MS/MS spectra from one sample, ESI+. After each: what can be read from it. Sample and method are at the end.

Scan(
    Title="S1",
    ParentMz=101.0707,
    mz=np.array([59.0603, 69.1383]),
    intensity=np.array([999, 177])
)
Ion formula C4H9N2O+; adduct and structure open. This scan alone may not settle the call. RT 226 s. CE 50.
Annotated peaks: 59.0603 C2H7N2+ (C2H2O lost)

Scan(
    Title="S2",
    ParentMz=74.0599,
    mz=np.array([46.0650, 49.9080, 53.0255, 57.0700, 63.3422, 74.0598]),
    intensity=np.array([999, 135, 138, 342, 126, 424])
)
Best ion formula, uncertain: C3H8NO+. The spectrum may be mixed. RT 228 s. CE 50.
Structure candidates for C3H7NO [M+H]+, most likely first: Dimethylformamide, CN(C)C=O (30%) | N-Methylacetamide, CNC(C)=O (7%) | 2-methyloxiran-2-amine, CC1(N)CO1 (6%) | not listed (57%)
Annotated peaks: 46.0650 C2H8N+ (CO lost) | 74.0598 precursor

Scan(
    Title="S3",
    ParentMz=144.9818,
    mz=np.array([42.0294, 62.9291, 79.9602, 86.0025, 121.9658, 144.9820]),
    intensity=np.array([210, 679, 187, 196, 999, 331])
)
Likely inorganic or metal-containing ion. RT 225 s. CE 50.

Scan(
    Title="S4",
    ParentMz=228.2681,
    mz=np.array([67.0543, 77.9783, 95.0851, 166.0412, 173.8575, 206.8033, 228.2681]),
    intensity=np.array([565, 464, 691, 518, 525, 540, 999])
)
Best ion formula, uncertain: C15H34N+. The spectrum may be mixed. RT 236 s. CE 50.

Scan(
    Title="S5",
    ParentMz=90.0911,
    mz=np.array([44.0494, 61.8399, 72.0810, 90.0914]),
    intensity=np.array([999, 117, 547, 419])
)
Likely formula C4H11NO ([M+H]+, ion C4H12NO+). Class: Organonitrogen compounds. The spectrum may be mixed. RT 235 s. CE 50.
Structure candidates for C4H11NO [M+H]+, most likely first: 2-(ethylamino)ethanol, CCNCCO (27%) | Dimethylethanolamine, CN(C)CCO (25%) | 3-(methylamino)propan-1-ol, CNCCCO (5%) | not listed (43%)
Annotated peaks: 44.0494 C2H6N+ (C2H6O lost) | 72.0810 C4H10N+ (H2O lost) | 90.0914 precursor

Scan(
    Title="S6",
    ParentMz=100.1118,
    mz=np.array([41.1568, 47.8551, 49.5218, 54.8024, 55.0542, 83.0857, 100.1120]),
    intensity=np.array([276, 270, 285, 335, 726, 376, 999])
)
Ion formula C6H14N+; adduct and structure open. RT 233 s. CE 50.

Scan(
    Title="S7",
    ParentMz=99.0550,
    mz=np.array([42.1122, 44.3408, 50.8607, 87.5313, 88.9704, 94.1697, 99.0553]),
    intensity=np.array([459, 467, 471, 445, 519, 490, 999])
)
Best ion formula, uncertain: C4H7N2O+. This ion alone may not settle the call. Some main peaks are unassigned, so the spectrum may be mixed. RT 226 s. CE 50.

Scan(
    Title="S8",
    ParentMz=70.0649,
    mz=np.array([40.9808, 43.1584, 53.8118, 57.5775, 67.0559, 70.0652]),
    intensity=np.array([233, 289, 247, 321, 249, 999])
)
Ion formula C4H8N+; adduct and structure open. This ion alone may not settle the call. Some main peaks are unassigned, so the spectrum may be mixed. RT 226 s. CE 50.

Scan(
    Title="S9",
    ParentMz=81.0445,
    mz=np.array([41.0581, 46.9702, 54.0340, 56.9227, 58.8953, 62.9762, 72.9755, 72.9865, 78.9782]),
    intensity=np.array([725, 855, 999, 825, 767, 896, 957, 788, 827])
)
Best ion formula, uncertain: C4H5N2+. This scan alone may not settle the call. Some main peaks are unassigned, so the spectrum may be mixed. RT 225 s. CE 50.

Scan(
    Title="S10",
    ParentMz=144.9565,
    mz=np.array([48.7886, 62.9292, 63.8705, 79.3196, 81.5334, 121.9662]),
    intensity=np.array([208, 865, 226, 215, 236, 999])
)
Likely inorganic or metal-containing ion. This scan alone may not settle the call. The spectrum may be mixed. RT 230 s. CE 50.

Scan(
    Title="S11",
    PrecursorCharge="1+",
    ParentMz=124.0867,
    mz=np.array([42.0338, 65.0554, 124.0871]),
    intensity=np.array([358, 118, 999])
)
Likely formula C6H9N3 ([M+H]+, ion C6H10N3+). This scan alone may not settle the call. RT 231 s. CE 50.
Structure candidates for C6H9N3 [M+H]+, most likely first: 2,4,6-trimethyl-1,3,5-triazine, Cc1nc(C)nc(C)n1 (31%) | not listed (69%)
Annotated peaks: 42.0338 C2H4N+ (C4H6N2 lost) | 124.0871 precursor

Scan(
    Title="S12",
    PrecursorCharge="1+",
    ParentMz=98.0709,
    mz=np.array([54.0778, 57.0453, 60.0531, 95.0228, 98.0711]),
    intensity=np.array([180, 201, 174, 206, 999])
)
Ion formula C4H8N3+; adduct and structure open. This scan alone may not settle the call. RT 225 s. CE 50.

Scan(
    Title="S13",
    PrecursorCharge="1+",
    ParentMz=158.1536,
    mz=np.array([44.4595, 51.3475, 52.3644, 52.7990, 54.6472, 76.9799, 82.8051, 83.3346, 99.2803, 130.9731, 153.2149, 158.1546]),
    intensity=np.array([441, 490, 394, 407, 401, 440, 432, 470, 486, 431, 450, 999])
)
Ion formula C9H20NO+; adduct and structure open. This scan alone may not settle the call. Some main peaks are unassigned, so the spectrum may be mixed. RT 232 s. CE 50.

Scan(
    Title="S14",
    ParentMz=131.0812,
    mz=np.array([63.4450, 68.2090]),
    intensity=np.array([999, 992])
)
Best ion formula, uncertain: C5H11N2O2+. This scan alone may not settle the call. The spectrum may be mixed. RT 231 s. CE 50.

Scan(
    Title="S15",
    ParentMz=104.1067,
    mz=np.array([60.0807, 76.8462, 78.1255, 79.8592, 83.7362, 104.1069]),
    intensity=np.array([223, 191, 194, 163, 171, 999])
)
Ion formula C5H14NO+; adduct and structure open. This scan alone may not settle the call. RT 234 s. CE 50.

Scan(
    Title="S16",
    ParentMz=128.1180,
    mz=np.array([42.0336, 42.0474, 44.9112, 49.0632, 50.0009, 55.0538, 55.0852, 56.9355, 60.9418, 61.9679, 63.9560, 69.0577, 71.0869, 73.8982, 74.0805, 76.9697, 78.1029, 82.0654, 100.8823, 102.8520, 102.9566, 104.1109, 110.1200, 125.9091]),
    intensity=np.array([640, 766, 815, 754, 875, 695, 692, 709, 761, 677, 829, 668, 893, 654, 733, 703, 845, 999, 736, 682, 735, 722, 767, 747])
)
Ion formula C6H14N3+; adduct and structure open. This scan alone may not settle the call. Some main peaks are unassigned, so the spectrum may be mixed. The spectrum may be mixed. RT 234 s. CE 50.

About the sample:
Mass spectrometer: Thermo Orbitrap Exploris 240
Run type: blank
Data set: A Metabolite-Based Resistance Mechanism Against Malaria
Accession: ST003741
